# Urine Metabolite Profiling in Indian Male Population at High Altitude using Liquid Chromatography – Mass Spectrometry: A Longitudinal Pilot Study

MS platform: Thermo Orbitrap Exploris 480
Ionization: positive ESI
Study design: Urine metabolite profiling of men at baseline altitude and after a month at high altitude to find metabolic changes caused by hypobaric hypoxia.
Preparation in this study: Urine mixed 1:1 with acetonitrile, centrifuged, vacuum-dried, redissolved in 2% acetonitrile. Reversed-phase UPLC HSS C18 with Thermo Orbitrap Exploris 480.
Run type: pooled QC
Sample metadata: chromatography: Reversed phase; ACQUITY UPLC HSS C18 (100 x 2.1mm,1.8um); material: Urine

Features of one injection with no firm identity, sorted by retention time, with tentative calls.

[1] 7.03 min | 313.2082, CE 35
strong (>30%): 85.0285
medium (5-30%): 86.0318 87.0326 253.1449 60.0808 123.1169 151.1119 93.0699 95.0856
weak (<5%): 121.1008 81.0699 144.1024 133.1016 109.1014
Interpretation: By mass alone: 95.0856 C7H11+, 93.0699 C7H9+, 85.0285 C4H5O2+, 60.0808 C3H10N+. Possible markers: 85.0285 (the acylcarnitine marker). The spectrum may be mixed.

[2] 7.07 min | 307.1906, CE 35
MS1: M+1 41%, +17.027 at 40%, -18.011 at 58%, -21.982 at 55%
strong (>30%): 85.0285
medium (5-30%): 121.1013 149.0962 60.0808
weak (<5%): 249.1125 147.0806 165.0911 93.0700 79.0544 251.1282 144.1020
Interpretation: Best ion formula, uncertain: C18H27O4+. Confidence 0.70.
Assigned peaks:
  249.1125: C14H17O4+ (loss of C4H10)
  165.0911: C10H13O2+
  149.0962: C10H13O+
  147.0806: C10H11O+
  121.1013: C9H13+
  85.0285: C4H5O2+

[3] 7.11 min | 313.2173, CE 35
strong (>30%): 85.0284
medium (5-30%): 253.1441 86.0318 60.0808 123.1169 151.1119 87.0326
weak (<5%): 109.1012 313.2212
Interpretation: By mass alone: 151.1119 C10H15O+, 123.1169 C9H15+, 85.0284 C4H5O2+, 60.0808 C3H10N+. Possible markers: 85.0284 (the acylcarnitine marker). Tentative formulas, best first: C21H29O2+ 0.39.

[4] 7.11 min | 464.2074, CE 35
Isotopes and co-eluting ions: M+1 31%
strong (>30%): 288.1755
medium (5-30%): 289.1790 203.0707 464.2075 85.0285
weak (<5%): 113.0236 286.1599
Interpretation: Best ion formula, uncertain: C27H30NO6+. Confidence 0.58.
Assigned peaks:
  464.2075: precursor
  288.1755: C21H22N+
  286.1599: C21H20N+
  203.0707: C12H11O3+
  113.0236: C5H5O3+
  85.0285: C4H5O2+

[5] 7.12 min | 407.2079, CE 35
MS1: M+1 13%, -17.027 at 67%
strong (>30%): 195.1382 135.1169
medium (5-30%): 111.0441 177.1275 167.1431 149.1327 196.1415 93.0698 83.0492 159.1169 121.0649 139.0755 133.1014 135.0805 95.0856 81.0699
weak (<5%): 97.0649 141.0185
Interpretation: By mass alone: 167.1431 C11H19O+, 159.1169 C12H15+, 149.1327 C11H17+, 139.0755 C8H11O2+, 135.1169 C10H15+, 135.0805 C9H11O+, 133.1014 C10H13+, 121.0649 C8H9O+, 111.0441 C6H7O2+, 95.0856 C7H11+, 93.0698 C7H9+, 83.0492 C5H7O+, 81.0699 C6H9+. Tentative formulas, best first: C22H31O7+ 0.31.

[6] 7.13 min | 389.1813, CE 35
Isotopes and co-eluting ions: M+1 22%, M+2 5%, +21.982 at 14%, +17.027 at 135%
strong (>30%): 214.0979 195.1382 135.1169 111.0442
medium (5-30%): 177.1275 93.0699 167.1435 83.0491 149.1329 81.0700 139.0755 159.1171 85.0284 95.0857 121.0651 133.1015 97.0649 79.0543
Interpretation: Ion formula C18H29O9+; adduct and structure open. Confidence 0.99.
Assigned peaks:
  195.1382: C12H19O2+
  177.1275: C12H17O+
  167.1435: C11H19O+
  159.1171: C12H15+
  149.1329: C11H17+
  139.0755: C8H11O2+
  135.1169: C10H15+
  133.1015: C10H13+
  121.0651: C8H9O+
  111.0442: C6H7O2+
  97.0649: C6H9O+
  95.0857: C7H11+
  93.0699: C7H9+
  85.0284: C4H5O2+
  83.0491: C5H7O+
  81.0700: C6H9+
  79.0543: C6H7+

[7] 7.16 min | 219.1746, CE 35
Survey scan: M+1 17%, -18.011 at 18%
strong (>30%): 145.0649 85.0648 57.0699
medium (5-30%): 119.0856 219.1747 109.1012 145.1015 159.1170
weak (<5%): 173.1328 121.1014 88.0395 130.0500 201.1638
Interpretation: Ion formula C15H23O+; adduct and structure open. Much of the strong signal is not assigned to this ion.

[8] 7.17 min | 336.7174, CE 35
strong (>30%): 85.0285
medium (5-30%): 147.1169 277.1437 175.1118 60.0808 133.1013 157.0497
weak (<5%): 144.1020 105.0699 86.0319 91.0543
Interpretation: By mass alone: 133.1013 C10H13+, 85.0285 C4H5O2+, 60.0808 C3H10N+. Possible markers: 85.0285 (the acylcarnitine marker).

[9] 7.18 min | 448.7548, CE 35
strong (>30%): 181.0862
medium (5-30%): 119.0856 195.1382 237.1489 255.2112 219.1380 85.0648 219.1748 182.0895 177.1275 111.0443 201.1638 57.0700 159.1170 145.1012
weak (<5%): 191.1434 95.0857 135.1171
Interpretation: By mass alone: 159.1170 C12H15+, 145.1012 C11H13+, 119.0856 C9H11+, 111.0443 C6H7O2+, 85.0648 C5H9O+, 57.0700 C4H9+.

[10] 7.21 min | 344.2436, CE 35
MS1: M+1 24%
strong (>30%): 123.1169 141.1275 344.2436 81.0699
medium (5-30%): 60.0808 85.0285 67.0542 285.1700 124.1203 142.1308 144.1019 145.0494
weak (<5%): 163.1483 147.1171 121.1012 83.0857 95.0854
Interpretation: Ion C18H34NO5+, likely [M+H]+ of C18H33NO5; structure open. Confidence 0.86.
Assigned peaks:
  344.2436: precursor
  285.1700: C15H25O5+ (loss of C3H9N)
  145.0494: C6H9O4+
  144.1019: C7H14NO2+
  141.1275: C9H17O+
  123.1169: C9H15+
  85.0285: C4H5O2+
  81.0699: C6H9+
  67.0542: C5H7+
  60.0808: C3H10N+

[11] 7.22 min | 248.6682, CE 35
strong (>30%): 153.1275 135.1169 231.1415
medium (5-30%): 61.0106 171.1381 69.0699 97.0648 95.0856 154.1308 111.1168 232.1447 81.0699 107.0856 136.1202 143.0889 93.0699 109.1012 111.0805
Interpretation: Unassigned.

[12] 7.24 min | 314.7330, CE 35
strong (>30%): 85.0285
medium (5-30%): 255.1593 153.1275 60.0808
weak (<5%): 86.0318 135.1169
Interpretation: By mass alone: 85.0285 C4H5O2+, 60.0808 C3H10N+. Possible markers: 85.0285 (the acylcarnitine marker).

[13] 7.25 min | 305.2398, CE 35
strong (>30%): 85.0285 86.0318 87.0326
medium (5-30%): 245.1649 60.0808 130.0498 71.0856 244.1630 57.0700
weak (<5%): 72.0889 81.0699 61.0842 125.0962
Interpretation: By mass alone: 85.0285 C4H5O2+, 71.0856 C5H11+, 60.0808 C3H10N+, 57.0700 C4H9+. Possible markers: 85.0285 (the acylcarnitine marker).

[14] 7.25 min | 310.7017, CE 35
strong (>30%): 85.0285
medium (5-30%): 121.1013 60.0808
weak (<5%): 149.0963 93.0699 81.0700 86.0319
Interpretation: By mass alone: 85.0285 C4H5O2+, 60.0808 C3H10N+. Possible markers: 85.0285 (the acylcarnitine marker).

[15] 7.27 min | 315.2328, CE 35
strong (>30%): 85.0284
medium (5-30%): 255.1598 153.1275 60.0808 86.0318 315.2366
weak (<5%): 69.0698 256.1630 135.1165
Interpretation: By mass alone: 153.1275 C10H17O+, 85.0284 C4H5O2+, 60.0808 C3H10N+. Possible markers: 85.0284 (the acylcarnitine marker). Tentative formulas, best first: C21H31O2+ 0.45.

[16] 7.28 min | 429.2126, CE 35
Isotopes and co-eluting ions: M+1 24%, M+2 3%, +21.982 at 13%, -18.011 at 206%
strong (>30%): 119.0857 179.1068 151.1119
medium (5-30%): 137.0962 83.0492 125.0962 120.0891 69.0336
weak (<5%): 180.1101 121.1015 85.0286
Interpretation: Ion C21H33O9+, likely [M+H]+ of C21H32O9; structure open. Confidence 0.70.
Assigned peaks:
  179.1068: C11H15O2+
  151.1119: C10H15O+
  137.0962: C9H13O+
  125.0962: C8H13O+
  119.0857: C9H11+
  83.0492: C5H7O+
  69.0336: C4H5O+

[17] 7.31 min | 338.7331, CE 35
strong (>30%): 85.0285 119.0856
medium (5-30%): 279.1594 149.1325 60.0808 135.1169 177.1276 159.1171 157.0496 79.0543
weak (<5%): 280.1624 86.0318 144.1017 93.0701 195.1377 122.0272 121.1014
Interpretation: By mass alone: 135.1169 C10H15+, 119.0856 C9H11+, 85.0285 C4H5O2+, 79.0543 C6H7+, 60.0808 C3H10N+. Possible markers: 85.0285 (the acylcarnitine marker).

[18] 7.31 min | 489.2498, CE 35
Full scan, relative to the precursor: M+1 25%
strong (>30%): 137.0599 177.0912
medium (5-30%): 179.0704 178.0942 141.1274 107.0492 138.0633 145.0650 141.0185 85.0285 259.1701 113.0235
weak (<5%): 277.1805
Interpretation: By mass alone: 141.1274 C9H17O+, 141.0185 C6H5O4+, 137.0599 C8H9O2+, 113.0235 C5H5O3+, 107.0492 C7H7O+, 85.0285 C4H5O2+. Tentative formulas, best first: C27H37O8+ 0.27; C28H33N4O4+ 0.25.

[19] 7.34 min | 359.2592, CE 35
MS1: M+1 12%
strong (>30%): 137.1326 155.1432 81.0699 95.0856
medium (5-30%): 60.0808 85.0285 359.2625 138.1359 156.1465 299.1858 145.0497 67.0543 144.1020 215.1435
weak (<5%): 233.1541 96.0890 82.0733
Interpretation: By mass alone: 155.1432 C10H19O+, 145.0497 C6H9O4+, 144.1020 C7H14NO2+, 137.1326 C10H17+, 95.0856 C7H11+, 85.0285 C4H5O2+, 81.0699 C6H9+, 67.0543 C5H7+, 60.0808 C3H10N+. Possible markers: 85.0285 (the acylcarnitine marker).

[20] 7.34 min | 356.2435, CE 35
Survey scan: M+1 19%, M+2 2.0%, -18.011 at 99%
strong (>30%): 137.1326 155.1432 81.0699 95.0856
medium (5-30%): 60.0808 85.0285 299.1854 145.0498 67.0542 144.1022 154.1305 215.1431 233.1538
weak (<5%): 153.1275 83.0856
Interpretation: Best ion formula, uncertain: C19H34NO5+. Confidence 0.76.
Assigned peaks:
  299.1854: C16H27O5+ (loss of C3H7N)
  155.1432: C10H19O+
  145.0498: C6H9O4+
  144.1022: C7H14NO2+
  137.1326: C10H17+
  95.0856: C7H11+
  85.0285: C4H5O2+
  81.0699: C6H9+
  67.0542: C5H7+
  60.0808: C3H10N+

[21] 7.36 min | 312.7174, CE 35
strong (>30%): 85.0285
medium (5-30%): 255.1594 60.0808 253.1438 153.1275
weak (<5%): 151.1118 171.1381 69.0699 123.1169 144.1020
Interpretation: By mass alone: 85.0285 C4H5O2+, 60.0808 C3H10N+. Possible markers: 85.0285 (the acylcarnitine marker).

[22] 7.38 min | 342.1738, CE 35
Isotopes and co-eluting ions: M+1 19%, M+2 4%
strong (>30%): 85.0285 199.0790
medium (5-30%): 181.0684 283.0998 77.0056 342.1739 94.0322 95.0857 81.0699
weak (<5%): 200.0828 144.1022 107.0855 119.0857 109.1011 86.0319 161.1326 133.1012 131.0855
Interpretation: Best ion formula, uncertain: C17H28NO4S+. This spectrum alone may not be enough to confirm it. Confidence 0.76.
Assigned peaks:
  342.1739: precursor
  283.0998: C14H19O4S+ (loss of C3H9N)
  199.0790: C10H15O2S+
  181.0684: C10H13OS+
  144.1022: C7H14NO2+
  119.0857: C9H11+
  109.1011: C8H13+
  107.0855: C8H11+
  95.0857: C7H11+
  94.0322: C2H8NOS+
  85.0285: C4H5O2+
  81.0699: C6H9+
  77.0056: C2H5OS+

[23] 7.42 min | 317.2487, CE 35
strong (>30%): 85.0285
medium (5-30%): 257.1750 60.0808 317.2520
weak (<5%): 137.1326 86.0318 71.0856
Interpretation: By mass alone: 85.0285 C4H5O2+, 60.0808 C3H10N+. Possible markers: 85.0285 (the acylcarnitine marker). Tentative formulas, best first: C21H33O2+ 0.17.

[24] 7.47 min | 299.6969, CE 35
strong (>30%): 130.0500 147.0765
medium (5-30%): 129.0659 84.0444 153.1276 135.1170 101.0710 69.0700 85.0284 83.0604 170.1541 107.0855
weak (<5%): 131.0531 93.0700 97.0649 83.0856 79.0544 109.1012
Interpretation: By mass alone: 85.0284 C4H5O2+, 84.0444 C4H6NO+, 83.0604 C4H7N2+, 69.0700 C5H9+. Possible markers: 84.0444 (glutamate or glutamine fragment).

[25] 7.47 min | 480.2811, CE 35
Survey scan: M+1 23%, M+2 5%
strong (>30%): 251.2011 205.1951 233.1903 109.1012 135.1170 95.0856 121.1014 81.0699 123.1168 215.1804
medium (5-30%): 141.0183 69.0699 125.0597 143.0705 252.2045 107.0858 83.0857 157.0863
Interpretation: Ion C22H42NO10+, likely [M+NH4]+ of C22H38O10; structure open. Confidence 0.71.
Assigned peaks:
  251.2011: C16H27O2+
  233.1903: C16H25O+
  215.1804: C16H23+
  205.1951: C15H25+
  157.0863: C8H13O3+
  143.0705: C7H11O3+
  141.0183: C6H5O4+
  135.1170: C10H15+
  125.0597: C7H9O2+
  123.1168: C9H15+
  121.1014: C9H13+
  109.1012: C8H13+
  107.0858: C8H11+
  95.0856: C7H11+
  83.0857: C6H11+
  81.0699: C6H9+
  69.0699: C5H9+
